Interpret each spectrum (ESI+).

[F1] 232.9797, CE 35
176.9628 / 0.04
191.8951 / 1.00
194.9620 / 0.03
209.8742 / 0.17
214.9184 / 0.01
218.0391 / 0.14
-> Reads as inorganic or metal-containing ion. Retention time: 1400 s.

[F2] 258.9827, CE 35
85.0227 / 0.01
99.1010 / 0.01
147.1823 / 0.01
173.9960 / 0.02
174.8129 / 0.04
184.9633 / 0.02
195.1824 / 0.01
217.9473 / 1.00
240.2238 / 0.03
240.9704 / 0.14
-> Reads as inorganic or metal-containing ion. Retention time: 1402 s.

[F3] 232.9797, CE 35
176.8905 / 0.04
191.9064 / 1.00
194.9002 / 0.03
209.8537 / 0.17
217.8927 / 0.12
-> Reads as inorganic or metal-containing ion. Retention time: 1403 s.

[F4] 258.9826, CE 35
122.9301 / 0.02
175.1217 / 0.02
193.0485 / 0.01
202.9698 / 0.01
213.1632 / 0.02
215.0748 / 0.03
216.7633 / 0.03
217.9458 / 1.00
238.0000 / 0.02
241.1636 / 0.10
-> Tentative composition C7H8BrN4O2+. Some main peaks are unassigned, so the spectrum may be mixed. Retention time: 1406 s.

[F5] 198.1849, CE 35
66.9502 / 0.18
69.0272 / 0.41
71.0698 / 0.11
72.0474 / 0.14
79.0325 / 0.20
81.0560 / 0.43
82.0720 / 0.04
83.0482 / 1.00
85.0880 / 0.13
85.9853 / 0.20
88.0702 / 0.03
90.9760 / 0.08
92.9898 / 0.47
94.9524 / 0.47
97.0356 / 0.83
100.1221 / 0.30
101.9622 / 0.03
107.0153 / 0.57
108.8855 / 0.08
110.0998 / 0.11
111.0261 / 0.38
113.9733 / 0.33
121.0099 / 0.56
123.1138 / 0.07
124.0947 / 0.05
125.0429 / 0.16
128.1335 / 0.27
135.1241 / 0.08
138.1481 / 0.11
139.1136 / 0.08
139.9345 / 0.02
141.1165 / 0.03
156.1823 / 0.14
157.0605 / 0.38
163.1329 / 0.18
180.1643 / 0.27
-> Tentative composition C12H24NO+. Some main peaks are unassigned, so the spectrum may be mixed. Retention time: 1408 s.

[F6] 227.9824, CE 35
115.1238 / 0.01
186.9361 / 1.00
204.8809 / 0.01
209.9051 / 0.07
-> Reads as inorganic or metal-containing ion. The spectrum may be mixed. Retention time: 1413 s.

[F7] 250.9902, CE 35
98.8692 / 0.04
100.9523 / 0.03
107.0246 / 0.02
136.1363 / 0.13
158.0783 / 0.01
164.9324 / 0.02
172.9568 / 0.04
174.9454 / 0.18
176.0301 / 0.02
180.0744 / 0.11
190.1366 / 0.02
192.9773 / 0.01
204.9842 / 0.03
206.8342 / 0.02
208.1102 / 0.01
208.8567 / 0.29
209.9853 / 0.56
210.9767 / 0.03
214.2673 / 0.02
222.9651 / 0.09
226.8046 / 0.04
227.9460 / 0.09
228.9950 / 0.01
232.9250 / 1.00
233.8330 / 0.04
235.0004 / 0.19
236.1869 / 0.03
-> Reads as inorganic or metal-containing ion. Retention time: 1420 s.

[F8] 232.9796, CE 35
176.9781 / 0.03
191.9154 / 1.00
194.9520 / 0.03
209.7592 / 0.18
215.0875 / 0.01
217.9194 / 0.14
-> Reads as inorganic or metal-containing ion. This scan alone may not settle the call. Retention time: 1427 s.

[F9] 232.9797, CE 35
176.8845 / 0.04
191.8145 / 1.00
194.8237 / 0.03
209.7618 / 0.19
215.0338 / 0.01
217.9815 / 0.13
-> Reads as inorganic or metal-containing ion. Retention time: 1429 s.

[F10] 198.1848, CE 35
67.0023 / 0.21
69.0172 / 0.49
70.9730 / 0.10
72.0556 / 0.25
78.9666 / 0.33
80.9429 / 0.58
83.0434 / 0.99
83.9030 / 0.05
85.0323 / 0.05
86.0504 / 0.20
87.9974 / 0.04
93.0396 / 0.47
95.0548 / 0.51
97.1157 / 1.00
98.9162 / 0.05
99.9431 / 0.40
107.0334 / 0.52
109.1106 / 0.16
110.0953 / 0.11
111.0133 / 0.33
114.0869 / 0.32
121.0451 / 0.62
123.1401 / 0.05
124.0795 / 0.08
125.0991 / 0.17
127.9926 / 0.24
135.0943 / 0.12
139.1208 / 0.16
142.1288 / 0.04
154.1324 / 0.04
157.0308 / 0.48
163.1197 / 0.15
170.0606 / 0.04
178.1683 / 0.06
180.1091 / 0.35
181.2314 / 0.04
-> Tentative composition C12H24NO+. Some main peaks are unassigned, so the spectrum may be mixed. Retention time: 1439 s.

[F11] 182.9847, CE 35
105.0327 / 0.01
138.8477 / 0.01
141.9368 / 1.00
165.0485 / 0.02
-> Reads as inorganic or metal-containing ion. Retention time: 1442 s.

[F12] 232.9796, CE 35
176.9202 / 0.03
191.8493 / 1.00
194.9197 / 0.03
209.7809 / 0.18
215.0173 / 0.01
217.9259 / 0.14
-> Reads as inorganic or metal-containing ion. Retention time: 1453 s.

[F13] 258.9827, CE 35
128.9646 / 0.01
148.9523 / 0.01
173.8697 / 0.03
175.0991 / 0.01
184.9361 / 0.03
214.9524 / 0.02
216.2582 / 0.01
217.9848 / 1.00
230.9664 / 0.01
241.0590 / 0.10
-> Tentative composition C7H8BrN4O2+. Some main peaks are unassigned, so the spectrum may be mixed. Retention time: 1454 s.

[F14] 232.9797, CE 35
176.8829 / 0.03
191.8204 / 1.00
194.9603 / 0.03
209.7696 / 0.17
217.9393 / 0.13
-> Reads as inorganic or metal-containing ion. This scan alone may not settle the call. Retention time: 1458 s.

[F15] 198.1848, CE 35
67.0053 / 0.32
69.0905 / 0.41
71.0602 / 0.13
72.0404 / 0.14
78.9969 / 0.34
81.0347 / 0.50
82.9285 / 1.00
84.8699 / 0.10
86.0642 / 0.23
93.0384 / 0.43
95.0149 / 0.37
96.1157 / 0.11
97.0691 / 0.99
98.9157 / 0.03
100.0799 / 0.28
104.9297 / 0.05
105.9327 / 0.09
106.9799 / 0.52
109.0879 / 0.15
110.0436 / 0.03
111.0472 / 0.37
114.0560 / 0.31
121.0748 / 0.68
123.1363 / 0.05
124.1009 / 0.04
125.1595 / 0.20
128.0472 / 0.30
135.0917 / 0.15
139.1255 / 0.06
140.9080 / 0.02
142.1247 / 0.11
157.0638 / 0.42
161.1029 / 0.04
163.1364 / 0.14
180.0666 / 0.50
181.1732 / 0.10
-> Tentative composition C12H24NO+. Some main peaks are unassigned, so the spectrum may be mixed. Retention time: 1461 s.

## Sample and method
Mass spectrometer: LTQ-FT (Thermo Fisher Scientific)
This injection: blank or medium control
Title: LC-MS analysis of parsley
